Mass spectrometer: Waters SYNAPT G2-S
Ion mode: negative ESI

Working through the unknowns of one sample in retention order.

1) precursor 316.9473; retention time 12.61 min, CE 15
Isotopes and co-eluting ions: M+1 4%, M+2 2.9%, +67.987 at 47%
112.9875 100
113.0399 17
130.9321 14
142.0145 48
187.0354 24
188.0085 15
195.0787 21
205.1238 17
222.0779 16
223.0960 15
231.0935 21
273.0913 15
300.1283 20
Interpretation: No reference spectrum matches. Formula: undetermined.

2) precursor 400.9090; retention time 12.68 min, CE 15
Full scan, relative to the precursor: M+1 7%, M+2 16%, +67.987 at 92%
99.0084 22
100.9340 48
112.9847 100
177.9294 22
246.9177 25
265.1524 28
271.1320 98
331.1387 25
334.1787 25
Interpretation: Reads as salt cluster ion (C6H6O12Na4K-). This scan alone may not settle the call.

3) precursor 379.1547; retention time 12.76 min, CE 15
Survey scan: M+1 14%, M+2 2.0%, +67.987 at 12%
183.0106 26 C6H8NaO3S-
239.0760 8 C12H15O3S-
311.1669 100
312.1724 11
Interpretation: Tentative composition C18H28NaO5S-. This ion alone may not settle the call.

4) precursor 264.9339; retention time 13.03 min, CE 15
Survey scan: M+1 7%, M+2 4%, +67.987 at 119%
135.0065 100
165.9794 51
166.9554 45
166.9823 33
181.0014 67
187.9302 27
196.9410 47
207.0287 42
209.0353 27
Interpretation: Likely inorganic or metal-containing ion. This scan alone may not settle the call.

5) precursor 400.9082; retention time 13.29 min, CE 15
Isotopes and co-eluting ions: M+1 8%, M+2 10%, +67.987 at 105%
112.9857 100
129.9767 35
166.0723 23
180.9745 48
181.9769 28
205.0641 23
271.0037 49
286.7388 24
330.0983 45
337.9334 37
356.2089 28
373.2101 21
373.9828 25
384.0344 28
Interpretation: Likely inorganic or metal-containing ion. This scan alone may not settle the call.

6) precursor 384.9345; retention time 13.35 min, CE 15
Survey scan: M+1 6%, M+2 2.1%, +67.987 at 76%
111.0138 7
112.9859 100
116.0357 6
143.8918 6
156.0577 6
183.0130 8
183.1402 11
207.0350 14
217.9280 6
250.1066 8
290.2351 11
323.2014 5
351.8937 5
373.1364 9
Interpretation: Likely inorganic or metal-containing ion. This scan alone may not settle the call.

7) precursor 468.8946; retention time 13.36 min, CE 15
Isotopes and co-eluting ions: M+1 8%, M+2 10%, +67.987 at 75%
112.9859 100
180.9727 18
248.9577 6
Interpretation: Reads as salt cluster ion (C7H3O10F6Na3K-).

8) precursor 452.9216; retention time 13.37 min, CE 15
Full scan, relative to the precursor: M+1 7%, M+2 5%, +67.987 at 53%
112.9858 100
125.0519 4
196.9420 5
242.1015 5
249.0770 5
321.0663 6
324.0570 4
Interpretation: Likely inorganic or metal-containing ion. This scan alone may not settle the call.

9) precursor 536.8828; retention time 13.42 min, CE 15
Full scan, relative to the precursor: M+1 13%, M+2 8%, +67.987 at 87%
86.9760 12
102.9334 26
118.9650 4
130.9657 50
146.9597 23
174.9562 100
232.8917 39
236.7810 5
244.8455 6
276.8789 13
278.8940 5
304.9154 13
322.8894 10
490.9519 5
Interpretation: Likely inorganic or metal-containing ion. This scan alone may not settle the call.

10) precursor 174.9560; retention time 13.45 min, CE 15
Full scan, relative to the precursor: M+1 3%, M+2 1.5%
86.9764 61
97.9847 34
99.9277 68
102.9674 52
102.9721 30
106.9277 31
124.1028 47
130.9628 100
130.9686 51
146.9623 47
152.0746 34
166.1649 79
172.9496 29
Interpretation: Likely inorganic or metal-containing ion. This scan alone may not settle the call.

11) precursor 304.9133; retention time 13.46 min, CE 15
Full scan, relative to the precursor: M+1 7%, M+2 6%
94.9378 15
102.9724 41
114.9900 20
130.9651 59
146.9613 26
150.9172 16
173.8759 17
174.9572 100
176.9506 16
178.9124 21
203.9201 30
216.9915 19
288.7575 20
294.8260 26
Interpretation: Likely inorganic or metal-containing ion. This scan alone may not settle the call.

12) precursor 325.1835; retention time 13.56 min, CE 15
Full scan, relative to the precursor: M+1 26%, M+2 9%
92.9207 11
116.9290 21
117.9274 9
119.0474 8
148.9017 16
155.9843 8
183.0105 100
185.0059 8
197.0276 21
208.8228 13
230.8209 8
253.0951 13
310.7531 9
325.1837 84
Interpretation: Tentative composition C18H29O3S-.

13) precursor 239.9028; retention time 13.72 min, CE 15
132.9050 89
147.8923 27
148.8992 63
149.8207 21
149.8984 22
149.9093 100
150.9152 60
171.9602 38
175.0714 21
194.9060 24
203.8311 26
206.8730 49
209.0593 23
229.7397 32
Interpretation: Likely inorganic or metal-containing ion. This scan alone may not settle the call.

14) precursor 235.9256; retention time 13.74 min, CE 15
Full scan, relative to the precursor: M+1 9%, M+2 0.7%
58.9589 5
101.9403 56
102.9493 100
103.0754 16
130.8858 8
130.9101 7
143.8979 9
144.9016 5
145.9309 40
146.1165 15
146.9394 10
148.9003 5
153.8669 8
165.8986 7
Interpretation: Likely inorganic or metal-containing ion.

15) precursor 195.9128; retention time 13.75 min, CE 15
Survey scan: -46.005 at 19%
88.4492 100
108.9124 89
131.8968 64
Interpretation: The ion is C5HCl3NO-. This scan alone may not settle the call. Some main peaks are unassigned, so the spectrum may be mixed.

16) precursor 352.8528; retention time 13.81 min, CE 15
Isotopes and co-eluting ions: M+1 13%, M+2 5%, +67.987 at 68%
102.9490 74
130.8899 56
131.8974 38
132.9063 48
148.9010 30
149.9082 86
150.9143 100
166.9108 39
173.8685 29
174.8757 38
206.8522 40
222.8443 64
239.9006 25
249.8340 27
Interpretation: Likely inorganic or metal-containing ion. This scan alone may not settle the call.

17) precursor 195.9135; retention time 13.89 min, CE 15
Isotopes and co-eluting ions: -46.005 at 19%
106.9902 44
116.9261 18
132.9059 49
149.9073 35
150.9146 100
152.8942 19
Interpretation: The ion is C5HCl3NO-. This scan alone may not settle the call. Some main peaks are unassigned, so the spectrum may be mixed.

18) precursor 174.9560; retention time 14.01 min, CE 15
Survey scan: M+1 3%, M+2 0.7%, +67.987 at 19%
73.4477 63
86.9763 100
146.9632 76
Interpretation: Likely inorganic or metal-containing ion. This scan alone may not settle the call.

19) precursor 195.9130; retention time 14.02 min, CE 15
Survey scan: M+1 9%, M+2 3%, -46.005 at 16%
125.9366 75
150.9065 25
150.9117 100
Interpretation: Likely inorganic or metal-containing ion. This scan alone may not settle the call.

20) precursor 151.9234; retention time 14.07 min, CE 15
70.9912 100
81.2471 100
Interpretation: Likely inorganic or metal-containing ion. This scan alone may not settle the call.

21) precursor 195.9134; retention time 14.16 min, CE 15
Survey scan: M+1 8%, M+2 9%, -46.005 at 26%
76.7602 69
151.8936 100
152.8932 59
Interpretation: Likely inorganic or metal-containing ion. This scan alone may not settle the call.

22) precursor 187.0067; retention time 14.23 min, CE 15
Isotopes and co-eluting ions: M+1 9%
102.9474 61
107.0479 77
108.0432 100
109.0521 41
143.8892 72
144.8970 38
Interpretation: Tentative composition C7H7O4S-. This scan alone may not settle the call. Some main peaks are unassigned, so the spectrum may be mixed.

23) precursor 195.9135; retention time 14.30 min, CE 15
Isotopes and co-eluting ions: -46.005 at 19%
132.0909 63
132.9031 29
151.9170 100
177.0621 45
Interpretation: Tentative composition C5HCl3NO-. This scan alone may not settle the call. Some main peaks are unassigned, so the spectrum may be mixed.

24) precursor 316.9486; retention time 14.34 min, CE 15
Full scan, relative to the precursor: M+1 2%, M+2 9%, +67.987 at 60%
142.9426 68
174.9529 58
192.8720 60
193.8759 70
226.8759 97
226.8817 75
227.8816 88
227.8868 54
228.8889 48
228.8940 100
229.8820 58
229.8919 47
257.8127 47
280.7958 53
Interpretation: Likely inorganic or metal-containing ion. This scan alone may not settle the call.

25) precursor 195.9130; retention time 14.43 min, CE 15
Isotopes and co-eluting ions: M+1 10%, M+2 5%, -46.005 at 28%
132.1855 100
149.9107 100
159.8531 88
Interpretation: Tentative composition C5HCl3NO-. This scan alone may not settle the call. Some main peaks are unassigned, so the spectrum may be mixed.

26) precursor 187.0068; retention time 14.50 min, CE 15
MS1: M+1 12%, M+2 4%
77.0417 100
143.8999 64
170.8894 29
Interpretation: The ion is C7H7O4S-. This scan alone may not settle the call. Some main peaks are unassigned, so the spectrum may be mixed.

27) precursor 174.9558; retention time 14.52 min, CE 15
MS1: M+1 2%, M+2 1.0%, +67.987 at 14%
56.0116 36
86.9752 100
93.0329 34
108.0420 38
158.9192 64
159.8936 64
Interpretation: Likely inorganic or metal-containing ion. This scan alone may not settle the call.

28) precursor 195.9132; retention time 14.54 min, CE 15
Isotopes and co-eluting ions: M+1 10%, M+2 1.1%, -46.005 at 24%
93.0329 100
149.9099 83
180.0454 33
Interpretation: Tentative composition C5HCl3NO-. This scan alone may not settle the call. Some main peaks are unassigned, so the spectrum may be mixed.

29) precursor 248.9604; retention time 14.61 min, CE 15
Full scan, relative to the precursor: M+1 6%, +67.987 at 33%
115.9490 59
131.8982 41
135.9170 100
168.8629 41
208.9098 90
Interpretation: Likely inorganic or metal-containing ion. This scan alone may not settle the call.
